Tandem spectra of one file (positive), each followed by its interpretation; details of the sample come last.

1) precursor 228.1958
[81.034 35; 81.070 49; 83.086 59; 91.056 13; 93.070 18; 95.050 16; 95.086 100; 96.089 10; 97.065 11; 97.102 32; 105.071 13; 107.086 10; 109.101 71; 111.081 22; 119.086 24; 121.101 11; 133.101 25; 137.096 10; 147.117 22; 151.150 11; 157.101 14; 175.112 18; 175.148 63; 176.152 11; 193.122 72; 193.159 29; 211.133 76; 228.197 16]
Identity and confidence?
C13H26NO2+; most likely C13H22O2 as [M+NH4]+. No structure assigned. (p = 0.70). Retention time: 4.1 min.
Annotated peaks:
81.034: C5H5O+
81.070: C6H9+
83.086: C6H11+
93.070: C7H9+
95.050: C6H7O+
95.086: C7H11+
97.065: C6H9O+
97.102: C7H13+
107.086: C8H11+
109.101: C8H13+
111.081: C7H11O+
119.086: C9H11+
147.117: C11H15+
175.148: C13H19+
193.159: C13H21O+
228.197: precursor

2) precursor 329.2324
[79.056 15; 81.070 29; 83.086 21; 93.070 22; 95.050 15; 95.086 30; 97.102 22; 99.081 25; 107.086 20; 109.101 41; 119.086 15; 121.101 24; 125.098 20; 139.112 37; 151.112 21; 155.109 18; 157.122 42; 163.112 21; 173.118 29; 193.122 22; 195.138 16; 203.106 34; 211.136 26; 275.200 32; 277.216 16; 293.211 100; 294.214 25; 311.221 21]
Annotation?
C18H33O5+; most likely C18H32O5 as [M+H]+. No structure assigned. (p = 0.82). Retention time: 4.0 min.
Annotated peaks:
81.070: C6H9+
83.086: C6H11+
93.070: C7H9+
95.050: C6H7O+
95.086: C7H11+
97.102: C7H13+
99.081: C6H11O+
107.086: C8H11+
109.101: C8H13+
119.086: C9H11+
139.112: C9H15O+
151.112: C10H15O+
157.122: C9H17O2+
163.112: C11H15O+
173.118: C9H17O3+
195.138: C12H19O2+
275.200: C18H27O2+
293.211: C18H29O3+
311.221: C18H31O4+

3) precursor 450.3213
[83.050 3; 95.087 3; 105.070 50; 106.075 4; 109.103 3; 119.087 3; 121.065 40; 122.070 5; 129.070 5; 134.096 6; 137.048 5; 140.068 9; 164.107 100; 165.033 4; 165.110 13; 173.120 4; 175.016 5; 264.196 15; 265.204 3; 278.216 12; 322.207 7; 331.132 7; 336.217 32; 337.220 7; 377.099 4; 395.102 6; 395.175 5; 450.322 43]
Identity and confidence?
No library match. No confident formula. Small ions: 134.096 C9H12N+, 105.070 C8H9+. Retention time: 4.1 min.

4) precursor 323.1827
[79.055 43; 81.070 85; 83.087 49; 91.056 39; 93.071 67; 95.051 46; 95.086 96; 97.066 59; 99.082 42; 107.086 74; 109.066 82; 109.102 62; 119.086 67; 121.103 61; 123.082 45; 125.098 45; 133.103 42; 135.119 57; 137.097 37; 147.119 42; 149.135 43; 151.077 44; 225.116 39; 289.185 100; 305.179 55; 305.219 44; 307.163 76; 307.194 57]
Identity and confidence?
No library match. No confident formula. Small ions: 137.097 C9H13O+, 119.086 C9H11+, 107.086 C8H11+, 95.086 C7H11+, 81.070 C6H9+. Retention time: 4.0 min.

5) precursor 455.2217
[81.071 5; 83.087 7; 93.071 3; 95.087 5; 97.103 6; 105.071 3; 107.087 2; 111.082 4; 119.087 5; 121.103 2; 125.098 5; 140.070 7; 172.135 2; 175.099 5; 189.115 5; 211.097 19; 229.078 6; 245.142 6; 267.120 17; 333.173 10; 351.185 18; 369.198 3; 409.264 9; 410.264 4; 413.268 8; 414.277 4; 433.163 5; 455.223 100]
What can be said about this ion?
Tentative composition C21H36NaO9+. This scan alone may not settle the call. Retention time: 3.9 min.

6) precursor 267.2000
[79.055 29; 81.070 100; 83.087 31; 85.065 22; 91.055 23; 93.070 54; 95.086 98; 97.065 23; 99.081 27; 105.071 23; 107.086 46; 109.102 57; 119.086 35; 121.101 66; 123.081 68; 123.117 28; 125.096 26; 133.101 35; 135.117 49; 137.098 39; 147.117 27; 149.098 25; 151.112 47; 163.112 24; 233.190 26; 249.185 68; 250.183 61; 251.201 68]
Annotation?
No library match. No confident formula. Retention time: 4.1 min.

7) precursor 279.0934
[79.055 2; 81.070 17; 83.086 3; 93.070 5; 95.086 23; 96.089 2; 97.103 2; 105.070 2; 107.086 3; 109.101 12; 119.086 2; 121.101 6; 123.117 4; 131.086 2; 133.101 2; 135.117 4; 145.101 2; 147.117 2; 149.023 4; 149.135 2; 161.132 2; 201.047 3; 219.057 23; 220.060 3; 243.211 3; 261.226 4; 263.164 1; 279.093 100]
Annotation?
Composition C18H16OP+; not identified further. Retention time: 4.1 min.

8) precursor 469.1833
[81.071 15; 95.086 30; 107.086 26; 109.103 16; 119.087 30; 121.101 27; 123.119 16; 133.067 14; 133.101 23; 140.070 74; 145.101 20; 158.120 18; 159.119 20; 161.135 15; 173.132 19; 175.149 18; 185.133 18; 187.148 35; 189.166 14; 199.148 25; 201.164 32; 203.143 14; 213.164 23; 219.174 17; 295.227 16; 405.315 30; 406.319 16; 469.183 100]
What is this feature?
C24H30NaO8+; most likely C24H30O8 as [M+Na]+. No structure assigned. Another ion of the same compound would help confirm this. (p = 0.74). Retention time: 4.1 min.
Annotated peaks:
95.086: C7H11+
107.086: C8H11+
145.101: C11H13+
173.132: C13H17+
175.149: C13H19+
185.133: C14H17+
187.148: C14H19+
199.148: C15H19+
201.164: C15H21+
203.143: C14H19O+
213.164: C16H21+
219.174: C15H23O+
469.183: precursor

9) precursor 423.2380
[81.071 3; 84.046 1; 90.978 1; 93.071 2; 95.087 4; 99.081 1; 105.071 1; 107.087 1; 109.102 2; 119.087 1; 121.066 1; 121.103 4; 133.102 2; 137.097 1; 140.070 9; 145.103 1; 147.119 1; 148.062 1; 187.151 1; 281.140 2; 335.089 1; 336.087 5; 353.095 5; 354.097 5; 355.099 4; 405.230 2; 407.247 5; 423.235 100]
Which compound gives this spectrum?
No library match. No confident formula. Neutral losses: H2O to 405.230. Small ions: 119.087 C9H11+, 109.102 C8H13+, 107.087 C8H11+, 105.071 C8H9+, 99.081 C6H11O+, 93.071 C7H9+, 81.071 C6H9+. Retention time: 3.9 min.

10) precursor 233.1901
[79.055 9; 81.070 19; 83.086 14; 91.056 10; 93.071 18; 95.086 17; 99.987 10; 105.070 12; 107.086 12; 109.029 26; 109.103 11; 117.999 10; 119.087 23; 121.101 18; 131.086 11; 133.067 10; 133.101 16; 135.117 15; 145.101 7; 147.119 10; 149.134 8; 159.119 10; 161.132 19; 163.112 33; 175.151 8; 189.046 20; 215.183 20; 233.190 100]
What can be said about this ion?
Composition C16H25O+; not identified further. Retention time: 3.9 min.

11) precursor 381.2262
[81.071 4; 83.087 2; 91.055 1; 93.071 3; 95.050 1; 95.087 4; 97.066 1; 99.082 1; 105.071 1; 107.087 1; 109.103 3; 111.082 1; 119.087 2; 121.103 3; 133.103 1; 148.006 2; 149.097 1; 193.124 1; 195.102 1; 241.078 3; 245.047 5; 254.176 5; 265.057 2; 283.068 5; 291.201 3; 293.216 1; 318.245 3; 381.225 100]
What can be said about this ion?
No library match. No confident formula. Small ions: 149.097 C10H13O+, 107.087 C8H11+, 99.082 C6H11O+, 97.066 C6H9O+, 95.050 C6H7O+, 91.055 C7H7+, 83.087 C6H11+. Retention time: 4.1 min.

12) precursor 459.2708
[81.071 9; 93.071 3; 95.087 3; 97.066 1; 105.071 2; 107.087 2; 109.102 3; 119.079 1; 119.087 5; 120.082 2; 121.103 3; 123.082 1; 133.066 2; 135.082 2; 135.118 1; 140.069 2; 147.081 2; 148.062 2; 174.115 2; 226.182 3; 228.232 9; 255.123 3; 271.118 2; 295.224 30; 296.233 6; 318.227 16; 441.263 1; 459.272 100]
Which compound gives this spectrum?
Tentative composition C25H40NaO6+. This scan alone may not settle the call. (p = 0.80). Retention time: 4.0 min.
Annotated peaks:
81.071: C6H9+
93.071: C7H9+
105.071: C8H9+
107.087: C8H11+
109.102: C8H13+
133.066: C9H9O+
147.081: C10H11O+
255.123: C13H19O5+
271.118: C13H19O6+
295.224: C16H32NaO3+
441.263: C25H38NaO5+
459.272: precursor

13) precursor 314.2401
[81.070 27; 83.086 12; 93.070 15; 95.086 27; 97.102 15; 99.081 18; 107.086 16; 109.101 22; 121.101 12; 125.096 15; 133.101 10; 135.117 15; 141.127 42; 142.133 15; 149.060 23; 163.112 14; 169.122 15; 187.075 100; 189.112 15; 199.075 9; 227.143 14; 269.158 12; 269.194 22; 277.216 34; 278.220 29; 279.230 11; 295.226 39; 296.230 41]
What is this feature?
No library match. No confident formula. Neutral losses: H2O to 296.230, 2 H2O to 278.220. Small ions: 109.101 C8H13+, 107.086 C8H11+, 97.102 C7H13+, 95.086 C7H11+, 93.070 C7H9+, 83.086 C6H11+, 81.070 C6H9+. Retention time: 4.1 min.

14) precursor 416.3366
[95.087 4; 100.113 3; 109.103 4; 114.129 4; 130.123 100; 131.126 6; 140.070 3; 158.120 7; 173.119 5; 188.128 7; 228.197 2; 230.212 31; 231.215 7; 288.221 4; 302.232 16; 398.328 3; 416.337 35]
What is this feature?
Tentative composition C23H46NO5+. The call may need more than this one scan. (p = 0.54). Retention time: 4.1 min.
Annotated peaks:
188.128: C9H18NO3+
230.212: C13H28NO2+
302.232: C16H32NO4+
416.337: precursor

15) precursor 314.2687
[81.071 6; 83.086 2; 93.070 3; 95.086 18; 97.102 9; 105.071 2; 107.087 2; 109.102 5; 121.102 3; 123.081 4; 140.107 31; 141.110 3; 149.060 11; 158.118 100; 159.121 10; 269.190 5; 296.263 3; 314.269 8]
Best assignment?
C18H36NO3+; most likely C18H35NO3 as [M+H]+. No structure assigned. (p = 0.78). Retention time: 4.1 min.
Annotated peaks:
81.071: C6H9+
95.086: C7H11+
97.102: C7H13+
109.102: C8H13+
123.081: C8H11O+
140.107: C8H14NO+
158.118: C8H16NO2+
314.269: precursor

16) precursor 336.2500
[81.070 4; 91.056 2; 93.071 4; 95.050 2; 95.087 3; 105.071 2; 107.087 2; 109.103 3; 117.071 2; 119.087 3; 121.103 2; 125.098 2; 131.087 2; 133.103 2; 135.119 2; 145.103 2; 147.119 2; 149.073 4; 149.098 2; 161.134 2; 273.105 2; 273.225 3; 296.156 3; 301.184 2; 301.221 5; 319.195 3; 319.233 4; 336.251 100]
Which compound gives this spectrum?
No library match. No confident formula. Small ions: 95.050 C6H7O+, 81.070 C6H9+. Retention time: 3.9 min.

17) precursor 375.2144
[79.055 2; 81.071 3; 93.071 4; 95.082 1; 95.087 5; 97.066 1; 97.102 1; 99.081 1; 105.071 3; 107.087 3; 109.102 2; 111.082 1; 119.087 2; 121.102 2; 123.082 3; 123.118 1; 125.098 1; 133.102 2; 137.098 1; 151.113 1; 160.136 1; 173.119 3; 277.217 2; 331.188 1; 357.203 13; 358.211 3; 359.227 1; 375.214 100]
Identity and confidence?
Composition C20H32NaO5+; not identified further. This scan alone may not settle the call. Retention time: 3.9 min.

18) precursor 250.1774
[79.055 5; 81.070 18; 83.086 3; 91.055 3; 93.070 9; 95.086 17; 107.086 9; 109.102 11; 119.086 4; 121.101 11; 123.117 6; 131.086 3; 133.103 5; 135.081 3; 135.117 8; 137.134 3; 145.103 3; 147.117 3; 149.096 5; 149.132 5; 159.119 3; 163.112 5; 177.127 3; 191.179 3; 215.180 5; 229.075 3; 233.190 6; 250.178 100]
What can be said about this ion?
Tentatively 13-aminotridec-8-enoic acid, NCCCCC=CCCCCCCC(=O)O or a related isomer (C13H25NO2, [M+Na]+). Class: Fatty Acyls. Another ion of the same compound would help confirm this. (p = 0.62). Retention time: 4.0 min.
Annotated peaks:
79.055: C6H7+
81.070: C6H9+
83.086: C6H11+
91.055: C7H7+
93.070: C7H9+
95.086: C7H11+
107.086: C8H11+
109.102: C8H13+
119.086: C9H11+
123.117: C9H15+
131.086: C10H11+
135.081: C9H11O+
147.117: C11H15+
149.096: C10H13O+
149.132: C11H17+
163.112: C11H15O+
177.127: C12H17O+
250.178: precursor

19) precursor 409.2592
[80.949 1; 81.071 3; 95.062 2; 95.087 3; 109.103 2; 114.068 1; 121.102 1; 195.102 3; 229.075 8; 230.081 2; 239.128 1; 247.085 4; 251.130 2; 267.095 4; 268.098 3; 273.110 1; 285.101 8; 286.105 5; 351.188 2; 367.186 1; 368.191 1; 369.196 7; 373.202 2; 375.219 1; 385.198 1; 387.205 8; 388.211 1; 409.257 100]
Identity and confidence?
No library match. No confident formula. Retention time: 4.1 min.

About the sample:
Organism listed for the study: Homo sapiens
Instrument: Q Exactive
Preparation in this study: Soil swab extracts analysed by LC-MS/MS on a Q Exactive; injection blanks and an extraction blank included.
Health: post rupture
Time: 14 days since placement
Treatment: corpse decomposition
Material: soil beneath corpse left hip
Setting: pine forest
Data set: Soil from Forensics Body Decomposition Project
